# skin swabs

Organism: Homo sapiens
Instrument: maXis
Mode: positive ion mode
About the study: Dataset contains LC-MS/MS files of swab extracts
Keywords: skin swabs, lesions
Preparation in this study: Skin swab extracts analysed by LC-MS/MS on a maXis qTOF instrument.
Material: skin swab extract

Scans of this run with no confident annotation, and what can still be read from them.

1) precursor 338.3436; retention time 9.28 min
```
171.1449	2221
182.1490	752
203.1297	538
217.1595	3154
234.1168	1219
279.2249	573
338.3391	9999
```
Tentative composition C22H44NO+. A better scan would help confirm this.

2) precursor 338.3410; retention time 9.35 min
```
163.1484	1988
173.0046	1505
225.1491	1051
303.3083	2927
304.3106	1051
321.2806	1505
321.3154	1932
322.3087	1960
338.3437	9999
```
C22H44NO+; most likely C22H43NO as [M+H]+. No structure assigned.

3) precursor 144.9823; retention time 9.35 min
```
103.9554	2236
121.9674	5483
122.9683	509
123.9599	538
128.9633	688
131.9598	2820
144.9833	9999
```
Probably not a sample metabolite as such: iron adduct ion, FeC3H7NO2+. A better scan would help confirm this. Estimated probability 0.93.

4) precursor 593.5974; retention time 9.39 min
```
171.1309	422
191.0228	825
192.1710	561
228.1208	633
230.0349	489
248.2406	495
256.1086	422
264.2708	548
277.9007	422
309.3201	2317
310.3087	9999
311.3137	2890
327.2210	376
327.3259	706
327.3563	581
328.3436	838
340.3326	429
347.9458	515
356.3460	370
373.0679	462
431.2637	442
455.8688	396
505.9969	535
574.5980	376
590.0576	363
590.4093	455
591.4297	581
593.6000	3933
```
[M+H]+ of C38H76N2O2; a weak lead is CCCCCCCCCCCCCCCCCC(=O)NCCNC(=O)CCCCCCCCCCCCCCCCC or something close to it. A better scan would help confirm this. Estimated probability 0.54.
Possible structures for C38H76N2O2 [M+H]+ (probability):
- CCCCCCCCCCCCCCCCCC(=O)NCCNC(=O)CCCCCCCCCCCCCCCCC (0.54)
- not listed (0.46)
Peak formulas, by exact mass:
- 593.6000 = precursor
- 327.3259 = C21H43O2+
- 310.3087 = C20H40NO+
- 264.2708 = C18H34N+

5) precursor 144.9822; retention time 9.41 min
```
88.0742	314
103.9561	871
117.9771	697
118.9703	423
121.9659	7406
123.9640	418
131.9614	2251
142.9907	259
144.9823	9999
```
Probably not a sample metabolite as such: iron adduct ion, FeC3H7NO2+. A better scan would help confirm this. Estimated probability 0.93.

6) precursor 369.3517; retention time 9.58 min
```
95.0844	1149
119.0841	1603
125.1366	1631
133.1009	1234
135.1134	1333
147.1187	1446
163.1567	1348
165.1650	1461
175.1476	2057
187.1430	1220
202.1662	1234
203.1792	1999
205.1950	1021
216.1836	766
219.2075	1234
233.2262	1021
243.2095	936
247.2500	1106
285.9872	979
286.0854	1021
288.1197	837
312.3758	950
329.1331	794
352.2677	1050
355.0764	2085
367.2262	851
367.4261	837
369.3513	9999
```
Tentative composition C27H45+. A better scan would help confirm this.

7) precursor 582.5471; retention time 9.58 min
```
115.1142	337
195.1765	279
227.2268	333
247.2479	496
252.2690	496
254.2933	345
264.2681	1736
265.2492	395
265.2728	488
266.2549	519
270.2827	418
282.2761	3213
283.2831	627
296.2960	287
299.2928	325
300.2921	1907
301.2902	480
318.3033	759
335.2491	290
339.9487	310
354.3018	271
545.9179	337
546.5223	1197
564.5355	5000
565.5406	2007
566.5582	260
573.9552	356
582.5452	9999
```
C36H72NO4+; most likely C36H71NO4 as [M+H]+. No structure assigned. Likely class: Sphingolipids. Estimated probability 0.71.
Peak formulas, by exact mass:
- 582.5452 = precursor
- 564.5355 = C36H70NO3+
- 546.5223 = C36H68NO2+
- 354.3018 = C21H40NO3+
- 318.3033 = C18H40NO3+
- 301.2902 = C22H37+
- 300.2921 = C18H38NO2+
- 299.2928 = C19H39O2+
- 296.2960 = C19H38NO+
- 282.2761 = C18H36NO+
- 265.2492 = C18H33O+
- 264.2681 = C18H34N+
- 252.2690 = C17H34N+

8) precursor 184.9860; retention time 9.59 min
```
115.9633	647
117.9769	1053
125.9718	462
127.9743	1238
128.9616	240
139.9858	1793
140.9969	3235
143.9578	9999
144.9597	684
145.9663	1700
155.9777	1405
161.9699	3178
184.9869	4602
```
Likely inorganic or metal-containing ion. A better scan would help confirm this. Estimated probability 0.77.

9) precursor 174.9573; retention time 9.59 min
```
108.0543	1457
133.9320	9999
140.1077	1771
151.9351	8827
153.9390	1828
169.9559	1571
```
Likely inorganic or metal-containing ion. Estimated probability 0.80.

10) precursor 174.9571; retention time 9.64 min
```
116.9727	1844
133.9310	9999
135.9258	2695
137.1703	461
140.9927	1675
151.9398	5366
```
Likely inorganic or metal-containing ion. Estimated probability 0.80.

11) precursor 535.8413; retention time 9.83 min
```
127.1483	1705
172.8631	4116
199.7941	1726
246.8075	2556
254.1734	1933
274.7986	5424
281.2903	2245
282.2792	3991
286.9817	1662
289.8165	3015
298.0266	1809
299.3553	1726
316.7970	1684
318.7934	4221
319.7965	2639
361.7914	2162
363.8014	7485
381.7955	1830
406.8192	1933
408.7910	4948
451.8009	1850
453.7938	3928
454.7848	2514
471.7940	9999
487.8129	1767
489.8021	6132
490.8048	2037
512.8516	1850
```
Precursor loses C2H6O to 489.8021. Fragments with one fitting formula: 127.1483 C9H19+.

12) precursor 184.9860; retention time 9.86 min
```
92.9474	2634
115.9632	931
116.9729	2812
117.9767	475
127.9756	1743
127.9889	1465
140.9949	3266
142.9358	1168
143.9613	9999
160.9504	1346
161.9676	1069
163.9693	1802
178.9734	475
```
Likely inorganic or metal-containing ion. A better scan would help confirm this. Estimated probability 0.78.

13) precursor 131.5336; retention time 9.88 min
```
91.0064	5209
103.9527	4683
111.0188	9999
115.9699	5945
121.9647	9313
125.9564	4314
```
Likely inorganic or metal-containing ion. Estimated probability 0.80.

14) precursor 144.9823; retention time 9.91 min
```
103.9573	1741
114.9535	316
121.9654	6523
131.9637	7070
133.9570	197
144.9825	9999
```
Likely inorganic or metal-containing ion. Estimated probability 0.80.

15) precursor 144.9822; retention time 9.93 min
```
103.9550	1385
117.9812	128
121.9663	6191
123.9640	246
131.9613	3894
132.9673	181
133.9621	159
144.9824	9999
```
Likely inorganic or metal-containing ion. Estimated probability 0.80.

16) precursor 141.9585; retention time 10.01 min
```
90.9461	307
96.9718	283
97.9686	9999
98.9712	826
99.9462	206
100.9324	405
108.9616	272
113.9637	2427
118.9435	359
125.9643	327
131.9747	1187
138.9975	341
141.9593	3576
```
Likely inorganic or metal-containing ion. Estimated probability 0.80.

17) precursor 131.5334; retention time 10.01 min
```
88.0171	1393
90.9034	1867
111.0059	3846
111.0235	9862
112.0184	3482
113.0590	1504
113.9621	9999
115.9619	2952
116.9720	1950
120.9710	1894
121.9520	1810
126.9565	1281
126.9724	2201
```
Likely inorganic or metal-containing ion. A better scan would help confirm this. Estimated probability 0.71.
